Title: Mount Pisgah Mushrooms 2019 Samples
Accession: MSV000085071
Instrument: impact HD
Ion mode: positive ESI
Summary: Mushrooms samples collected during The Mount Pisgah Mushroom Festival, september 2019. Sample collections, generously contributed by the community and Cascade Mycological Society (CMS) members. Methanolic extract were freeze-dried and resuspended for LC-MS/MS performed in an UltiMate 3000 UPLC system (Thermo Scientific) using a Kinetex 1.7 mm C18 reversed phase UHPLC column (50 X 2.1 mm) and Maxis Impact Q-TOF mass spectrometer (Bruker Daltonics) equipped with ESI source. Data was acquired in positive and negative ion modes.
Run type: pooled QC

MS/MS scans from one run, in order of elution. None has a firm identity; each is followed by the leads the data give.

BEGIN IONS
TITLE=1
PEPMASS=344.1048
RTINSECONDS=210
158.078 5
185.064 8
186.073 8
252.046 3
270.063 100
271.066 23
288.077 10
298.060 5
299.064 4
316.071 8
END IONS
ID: Candidate ion formulas, none certain: C15H17F3N3OS+ (72% of fragment height). The first would be C15H16F3N3OS as [M+H]+. If C15H17F3N3OS+: peaks explained: 316.071 C13H13F3N3OS+, 288.077 C12H13F3N3S+, 186.073 C9H10F2NO+.

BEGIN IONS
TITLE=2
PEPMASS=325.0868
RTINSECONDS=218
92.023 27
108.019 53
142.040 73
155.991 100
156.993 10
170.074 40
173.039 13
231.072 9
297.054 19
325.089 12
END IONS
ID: Losses from the precursor: C2H4 to 297.054. Low-mass fragments fit 108.019 C4H2N3O+.

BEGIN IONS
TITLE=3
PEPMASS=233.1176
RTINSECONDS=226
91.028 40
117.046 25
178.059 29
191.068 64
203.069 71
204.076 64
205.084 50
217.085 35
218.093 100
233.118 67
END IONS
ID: Ion formula probably C14H17O3+. This spectrum alone may not be enough to confirm it. Some main peaks are unassigned, so the spectrum may be mixed.
